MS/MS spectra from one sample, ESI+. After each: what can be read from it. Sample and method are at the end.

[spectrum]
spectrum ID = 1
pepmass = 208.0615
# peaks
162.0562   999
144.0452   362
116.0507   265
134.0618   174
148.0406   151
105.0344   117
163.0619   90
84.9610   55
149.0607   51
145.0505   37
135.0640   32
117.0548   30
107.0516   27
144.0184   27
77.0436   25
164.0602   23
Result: The ion is C7H14NO4S+. tR 1.9 min.

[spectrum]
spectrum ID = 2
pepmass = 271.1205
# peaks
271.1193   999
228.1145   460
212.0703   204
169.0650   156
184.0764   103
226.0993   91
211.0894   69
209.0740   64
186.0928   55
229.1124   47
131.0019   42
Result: C14H15N4O2+; most likely C14H14N4O2 as [M+H]+. No structure assigned. (p = 0.72). tR 2.0 min.
Peak assignments: m/z 271.1193 C14H15N4O2+ precursor; m/z 229.1124 C12H13N4O+ loss of C2H2O; m/z 228.1145 C13H14N3O+ loss of HNCO; m/z 226.0993 C13H12N3O+ loss of CH3NO; m/z 211.0894 C13H11N2O+ loss of CH4N2O; m/z 209.0740 C13H9N2O+ loss of CH6N2O; m/z 186.0928 C12H12NO+ loss of C2H3N3O; m/z 184.0764 C12H10NO+ loss of C2H5N3O; m/z 169.0650 C12H9O+

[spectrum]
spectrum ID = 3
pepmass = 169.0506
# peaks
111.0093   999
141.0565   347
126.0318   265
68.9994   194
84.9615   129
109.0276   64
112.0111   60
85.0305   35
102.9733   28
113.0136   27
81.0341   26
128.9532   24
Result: [M+H]+ of C8H8O4; best candidate, uncertain: 2,6-Dimethoxyquinone, COC1=CC(=O)C=C(OC)C1=O. (p = 0.60). tR 2.1 min.
Structure candidates for C8H8O4 [M+H]+, most likely first: 2,6-Dimethoxyquinone, COC1=CC(=O)C=C(OC)C1=O, p=60%; 2,5-Dimethoxy-1,4-benzoquinone, COC1=CC(=O)C(OC)=CC1=O, p=14%; 4,5-dimethoxycyclohexa-3,5-diene-1,2-dione, COC1=CC(=O)C(=O)C=C1OC, p=5%; 3,5-dimethoxycyclohexa-3,5-diene-1,2-dione, COC1=CC(=O)C(=O)C(OC)=C1, p=4%; other, p=17%
Peak assignments: m/z 141.0565 C7H9O3+ loss of CO; m/z 111.0093 C5H3O3+ loss of C3H6O; m/z 109.0276 C6H5O2+ loss of C2H4O2; m/z 68.9994 C3HO2+

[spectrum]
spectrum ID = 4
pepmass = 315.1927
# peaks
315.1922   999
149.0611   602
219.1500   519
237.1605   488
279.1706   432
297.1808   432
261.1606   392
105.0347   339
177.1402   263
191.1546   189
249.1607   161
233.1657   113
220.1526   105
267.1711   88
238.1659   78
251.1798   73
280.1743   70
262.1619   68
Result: C15H27N2O5+; most likely C15H26N2O5 as [M+H]+. No structure assigned. (p = 0.89). tR 2.2 min.
Peak assignments: m/z 315.1922 C15H27N2O5+ precursor; m/z 297.1808 C15H25N2O4+ loss of H2O; m/z 279.1706 C15H23N2O3+ loss of 2 H2O; m/z 267.1711 C14H23N2O3+ loss of CH4O2; m/z 261.1606 C15H21N2O2+ loss of 3 H2O; m/z 251.1798 C14H23N2O2+ loss of CH2O2 + H2O; m/z 249.1607 C14H21N2O2+ loss of CH6O3; m/z 237.1605 C13H21N2O2+ loss of C2H6O3; m/z 233.1657 C14H21N2O+ loss of CH6O4; m/z 219.1500 C13H19N2O+ loss of C2H8O4; m/z 191.1546 C12H19N2+; m/z 177.1402 C11H17N2+; m/z 149.0611 C9H9O2+; m/z 105.0347 C7H5O+

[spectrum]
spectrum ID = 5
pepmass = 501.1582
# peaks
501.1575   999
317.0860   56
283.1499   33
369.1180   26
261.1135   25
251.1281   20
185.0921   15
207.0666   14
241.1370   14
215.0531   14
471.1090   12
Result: Tentative composition C20H30NaO13+. (p = 0.72). tR 2.5 min.
Peak assignments: m/z 501.1575 C20H30NaO13+ precursor; m/z 471.1090 C18H24NaO13+ loss of C2H6; m/z 369.1180 C15H22NaO9+; m/z 283.1499 C13H24NaO5+; m/z 215.0531 C7H12NaO6+; m/z 207.0666 C11H11O4+

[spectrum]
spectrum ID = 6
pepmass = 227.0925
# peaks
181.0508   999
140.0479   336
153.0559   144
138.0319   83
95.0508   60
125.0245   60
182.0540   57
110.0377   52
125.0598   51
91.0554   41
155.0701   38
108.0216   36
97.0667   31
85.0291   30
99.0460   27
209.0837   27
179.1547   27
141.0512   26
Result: Tentatively COc1cc(C(=O)CCO)cc(OC)c1O or a related isomer (C11H14O5, [M+H]+). (p = 0.52). tR 2.7 min.
Structure candidates for C11H14O5 [M+H]+, most likely first: COc1cc(C(=O)CCO)cc(OC)c1O, p=48%; 3-hydroxy-1-(3-hydroxy-4,5-dimethoxyphenyl)propan-1-one, COc1cc(C(=O)CCO)cc(O)c1OC, p=4%; other, p=48%
Peak assignments: m/z 181.0508 C9H9O4+ loss of C2H6O; m/z 153.0559 C8H9O3+ loss of C3H6O2; m/z 125.0598 C7H9O2+; m/z 125.0245 C6H5O3+; m/z 95.0508 C6H7O+; m/z 91.0554 C7H7+

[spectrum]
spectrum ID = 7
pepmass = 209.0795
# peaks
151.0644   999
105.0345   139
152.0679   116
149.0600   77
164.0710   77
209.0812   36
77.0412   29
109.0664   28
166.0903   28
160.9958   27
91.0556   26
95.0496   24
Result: Tentative composition C11H13O4+. Some main peaks are unassigned, so the spectrum may be mixed. tR 2.7 min.

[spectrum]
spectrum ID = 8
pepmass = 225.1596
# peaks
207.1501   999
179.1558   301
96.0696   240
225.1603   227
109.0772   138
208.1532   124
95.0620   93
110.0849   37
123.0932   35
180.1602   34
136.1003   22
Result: [M+H]+ of C12H20N2O2; best candidate, uncertain: 8-(1-methylimidazol-2-yl)octanoic acid, Cn1ccnc1CCCCCCCC(=O)O. (p = 0.50). tR 2.8 min.
Structure candidates for C12H20N2O2 [M+H]+, most likely first: 8-(1-methylimidazol-2-yl)octanoic acid, Cn1ccnc1CCCCCCCC(=O)O, p=50%; other, p=50%
Peak assignments: m/z 225.1603 C12H21N2O2+ precursor; m/z 207.1501 C12H19N2O+ loss of H2O; m/z 179.1558 C11H19N2+ loss of CH2O2; m/z 109.0772 C6H9N2+; m/z 95.0620 C5H7N2+

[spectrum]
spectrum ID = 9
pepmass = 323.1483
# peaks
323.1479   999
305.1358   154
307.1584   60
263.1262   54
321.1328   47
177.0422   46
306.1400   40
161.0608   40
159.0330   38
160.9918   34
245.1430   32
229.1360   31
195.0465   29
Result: Tentative composition C17H23O6+. Another ion of the same compound would help confirm this. tR 3.0 min.

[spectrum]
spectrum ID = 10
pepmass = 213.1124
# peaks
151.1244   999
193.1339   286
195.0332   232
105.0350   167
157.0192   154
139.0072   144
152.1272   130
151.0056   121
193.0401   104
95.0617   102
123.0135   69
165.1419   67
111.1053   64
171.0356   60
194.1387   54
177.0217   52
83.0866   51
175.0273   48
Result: Tentative composition C11H17O4+. The call may need more than this one scan. Some main peaks are unassigned, so the spectrum may be mixed. tR 3.1 min.

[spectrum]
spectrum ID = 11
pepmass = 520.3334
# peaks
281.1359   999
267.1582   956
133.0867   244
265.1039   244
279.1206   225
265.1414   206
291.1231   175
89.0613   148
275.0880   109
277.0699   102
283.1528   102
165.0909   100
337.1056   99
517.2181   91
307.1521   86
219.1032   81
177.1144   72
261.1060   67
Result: Tentative composition C22H50NO12+. tR 3.2 min.

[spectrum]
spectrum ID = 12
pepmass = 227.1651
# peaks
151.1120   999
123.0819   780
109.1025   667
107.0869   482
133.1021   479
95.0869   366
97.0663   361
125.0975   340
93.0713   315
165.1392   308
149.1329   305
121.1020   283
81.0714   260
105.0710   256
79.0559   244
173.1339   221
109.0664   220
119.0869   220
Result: C13H23O3+; most likely C13H22O3 as [M+H]+. No structure assigned. (p = 0.79). tR 3.4 min.
Peak assignments: m/z 173.1339 C13H17+ loss of 3 H2O; m/z 151.1120 C10H15O+ loss of C3H8O2; m/z 149.1329 C11H17+ loss of C2H6O3; m/z 133.1021 C10H13+ loss of C3H10O3; m/z 125.0975 C8H13O+; m/z 123.0819 C8H11O+; m/z 121.1020 C9H13+; m/z 119.0869 C9H11+; m/z 109.1025 C8H13+; m/z 109.0664 C7H9O+; m/z 107.0869 C8H11+; m/z 105.0710 C8H9+; m/z 97.0663 C6H9O+; m/z 95.0869 C7H11+; m/z 93.0713 C7H9+; m/z 81.0714 C6H9+; m/z 79.0559 C6H7+

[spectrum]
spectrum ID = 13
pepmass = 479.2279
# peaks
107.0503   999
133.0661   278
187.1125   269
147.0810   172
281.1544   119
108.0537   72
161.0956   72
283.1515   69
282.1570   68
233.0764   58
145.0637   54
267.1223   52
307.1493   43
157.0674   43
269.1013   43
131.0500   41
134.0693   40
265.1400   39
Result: Tentatively OCC1OC(OC(CCc2ccc(O)cc2)CC(O)CCc2ccc(O)cc2)C(O)C(O)C1O or a related isomer (C25H34O9, [M+H]+). (p = 0.58). tR 3.6 min.
Structure candidates for C25H34O9 [M+H]+, most likely first: OCC1OC(OC(CCc2ccc(O)cc2)CC(O)CCc2ccc(O)cc2)C(O)C(O)C1O, p=58%; OCC1OC(OC(CCCCc2ccc(O)c(O)c2)CCc2ccc(O)cc2)C(O)C(O)C1O, p=5%; other, p=37%
Peak assignments: m/z 283.1515 C22H19+; m/z 281.1544 C19H21O2+; m/z 269.1013 C13H17O6+; m/z 267.1223 C14H19O5+; m/z 187.1125 C13H15O+; m/z 161.0956 C11H13O+; m/z 157.0674 C11H9O+; m/z 147.0810 C10H11O+; m/z 133.0661 C9H9O+; m/z 131.0500 C9H7O+; m/z 107.0503 C7H7O+

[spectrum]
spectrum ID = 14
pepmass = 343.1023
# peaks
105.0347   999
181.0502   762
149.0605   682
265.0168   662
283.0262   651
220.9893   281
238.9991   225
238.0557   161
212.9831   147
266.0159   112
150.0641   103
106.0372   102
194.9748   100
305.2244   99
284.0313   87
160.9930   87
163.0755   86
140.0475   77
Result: C15H19O9+; most likely C15H18O9 as [M+H]+. No structure assigned. Some main peaks are unassigned, so the spectrum may be mixed. tR 3.7 min.

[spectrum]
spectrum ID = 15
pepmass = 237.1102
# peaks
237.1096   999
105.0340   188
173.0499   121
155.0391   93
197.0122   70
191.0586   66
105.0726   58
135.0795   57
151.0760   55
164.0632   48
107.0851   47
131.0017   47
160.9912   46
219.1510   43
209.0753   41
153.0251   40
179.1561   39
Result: The ion is C11H18NaO4+. Another ion of the same compound would help confirm this. tR 4.0 min.

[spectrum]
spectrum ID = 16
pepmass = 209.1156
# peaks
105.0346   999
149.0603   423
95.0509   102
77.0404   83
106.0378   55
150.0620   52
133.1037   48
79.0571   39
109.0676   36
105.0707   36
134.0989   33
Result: Tentative composition C12H17O3+. This scan alone may not settle the call. (p = 0.59). tR 4.0 min.
Structure candidates for C12H16O3 [M+H]+, most likely first: 2-propoxyethyl benzoate, CCCOCCOC(=O)c1ccccc1, p=18%; 2-propan-2-yloxyethyl benzoate, CC(C)OCCOC(=O)c1ccccc1, p=5%; other, p=77%
Peak assignments: m/z 149.0603 C9H9O2+ loss of C3H8O; m/z 133.1037 C10H13+ loss of C2H4O3; m/z 105.0346 C7H5O+; m/z 95.0509 C6H7O+; m/z 77.0404 C6H5+

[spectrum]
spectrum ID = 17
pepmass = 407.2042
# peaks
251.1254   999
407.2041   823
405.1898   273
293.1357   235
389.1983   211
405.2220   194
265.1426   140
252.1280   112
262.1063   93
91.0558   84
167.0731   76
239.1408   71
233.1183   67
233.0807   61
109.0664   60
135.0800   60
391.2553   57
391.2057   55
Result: Tentative composition C20H32NaO7+. (p = 0.69). tR 4.2 min.
Peak assignments: m/z 407.2041 C20H32NaO7+ precursor; m/z 389.1983 C20H30NaO6+ loss of H2O; m/z 293.1357 C14H22NaO5+; m/z 251.1254 C12H20NaO4+; m/z 239.1408 C15H20NaO+; m/z 233.0807 C11H14NaO4+; m/z 167.0731 C9H11O3+; m/z 109.0664 C7H9O+; m/z 91.0558 C7H7+

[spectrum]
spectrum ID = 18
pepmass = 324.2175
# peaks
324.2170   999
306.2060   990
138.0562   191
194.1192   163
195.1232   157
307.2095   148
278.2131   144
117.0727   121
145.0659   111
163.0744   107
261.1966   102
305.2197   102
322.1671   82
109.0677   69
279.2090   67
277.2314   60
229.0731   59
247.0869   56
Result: C18H30NO4+; most likely C18H29NO4 as [M+H]+. No structure assigned. This scan alone may not settle the call. (p = 0.73). tR 4.2 min.
Peak assignments: m/z 324.2170 C18H30NO4+ precursor; m/z 306.2060 C18H28NO3+ loss of H2O; m/z 278.2131 C17H28NO2+ loss of CH2O2; m/z 194.1192 C11H16NO2+; m/z 163.0744 C10H11O2+; m/z 145.0659 C10H9O+; m/z 138.0562 C7H8NO2+

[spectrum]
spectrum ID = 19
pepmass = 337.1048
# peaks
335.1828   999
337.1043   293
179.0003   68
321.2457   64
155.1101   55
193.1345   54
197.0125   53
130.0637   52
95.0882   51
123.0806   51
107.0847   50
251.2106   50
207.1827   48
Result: The ion is C18H18NaO5+. Another ion of the same compound would help confirm this. tR 4.4 min.

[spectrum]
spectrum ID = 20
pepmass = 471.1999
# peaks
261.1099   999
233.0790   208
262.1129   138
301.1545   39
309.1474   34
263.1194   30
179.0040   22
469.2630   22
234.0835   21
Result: C24H32NaO8+; most likely C24H32O8 as [M+Na]+. No structure assigned. (p = 0.81). tR 4.4 min.
Peak assignments: m/z 261.1099 C13H18NaO4+; m/z 233.0790 C11H14NaO4+

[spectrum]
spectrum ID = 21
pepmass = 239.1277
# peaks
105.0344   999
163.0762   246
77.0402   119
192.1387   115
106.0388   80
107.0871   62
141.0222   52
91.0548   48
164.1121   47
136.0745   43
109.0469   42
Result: C13H19O4+; most likely C13H18O4 as [M+H]+. No structure assigned. (p = 0.79). tR 4.5 min.
Structure candidates for C13H18O4 [M+H]+, most likely first: 1-(2-hydroxypropoxy)propan-2-yl benzoate, CC(O)COCC(C)OC(=O)c1ccccc1, p=8%; 2-(2-hydroxypropoxy)propyl benzoate, CC(O)COC(C)COC(=O)c1ccccc1, p=6%; 3-(3-hydroxypropoxy)propyl benzoate, O=C(OCCCOCCCO)c1ccccc1, p=6%; 1-(1-hydroxypropan-2-yloxy)propan-2-yl benzoate, CC(CO)OCC(C)OC(=O)c1ccccc1, p=3%; 2-(1-hydroxypropan-2-yloxy)propyl benzoate, CC(CO)OC(C)COC(=O)c1ccccc1, p=3%; other, p=74%
Peak assignments: m/z 163.0762 C10H11O2+ loss of C3H8O2; m/z 107.0871 C8H11+; m/z 105.0344 C7H5O+; m/z 91.0548 C7H7+; m/z 77.0402 C6H5+

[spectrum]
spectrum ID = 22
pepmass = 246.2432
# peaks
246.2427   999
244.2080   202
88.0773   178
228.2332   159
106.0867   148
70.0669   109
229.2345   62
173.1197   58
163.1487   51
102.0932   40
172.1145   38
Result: The ion is C14H32NO2+. (p = 1.00). tR 4.5 min.
Structure candidates, most likely first: 2-[decyl(2-hydroxyethyl)amino]ethanol, CCCCCCCCCCN(CCO)CCO as [M+H]+, p=45%; Myristic acid, CCCCCCCCCCCCCC(=O)O as [M+NH4]+, p=7%; other, p=48%
Peak assignments: m/z 246.2427 C14H32NO2+ precursor; m/z 228.2332 C14H30NO+ loss of H2O; m/z 106.0867 C4H12NO2+; m/z 102.0932 C5H12NO+; m/z 88.0773 C4H10NO+; m/z 70.0669 C4H8N+

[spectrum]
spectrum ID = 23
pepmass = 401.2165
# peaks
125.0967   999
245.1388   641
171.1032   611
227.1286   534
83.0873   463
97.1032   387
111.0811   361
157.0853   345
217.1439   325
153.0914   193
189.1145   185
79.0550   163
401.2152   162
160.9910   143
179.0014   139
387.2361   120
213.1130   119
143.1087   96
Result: Tentative composition C20H33O8+. (p = 0.78). tR 4.6 min.
Peak assignments: m/z 401.2152 C20H33O8+ precursor; m/z 245.1388 C12H21O5+; m/z 227.1286 C12H19O4+; m/z 217.1439 C11H21O4+; m/z 213.1130 C11H17O4+; m/z 189.1145 C9H17O4+; m/z 171.1032 C9H15O3+; m/z 157.0853 C8H13O3+; m/z 153.0914 C9H13O2+; m/z 143.1087 C8H15O2+; m/z 125.0967 C8H13O+; m/z 111.0811 C7H11O+; m/z 97.1032 C7H13+; m/z 83.0873 C6H11+; m/z 79.0550 C6H7+

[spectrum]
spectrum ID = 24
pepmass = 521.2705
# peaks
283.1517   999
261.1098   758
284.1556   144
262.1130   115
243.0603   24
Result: C26H42NaO9+; most likely C26H42O9 as [M+Na]+. No structure assigned. This scan alone may not settle the call. (p = 0.85). tR 4.6 min.
Peak assignments: m/z 261.1098 C13H18NaO4+

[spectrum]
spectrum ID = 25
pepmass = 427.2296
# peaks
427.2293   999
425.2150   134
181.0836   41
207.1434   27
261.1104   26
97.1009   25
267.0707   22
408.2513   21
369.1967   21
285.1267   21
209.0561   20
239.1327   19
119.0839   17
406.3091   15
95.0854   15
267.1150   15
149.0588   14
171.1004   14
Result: The ion is C20H36NaO8+. This scan alone may not settle the call. tR 4.6 min.

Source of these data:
Source: Homo sapiens
Instrument: maXis
Study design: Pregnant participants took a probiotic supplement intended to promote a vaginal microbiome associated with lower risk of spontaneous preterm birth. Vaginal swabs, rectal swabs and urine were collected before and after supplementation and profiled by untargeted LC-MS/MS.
Run details: clinical group: pregnant; material: rectal swab; method: C18 RP-UHPLC, positive, Bruker maXis Impact; treatment: before probiotic supplement
Data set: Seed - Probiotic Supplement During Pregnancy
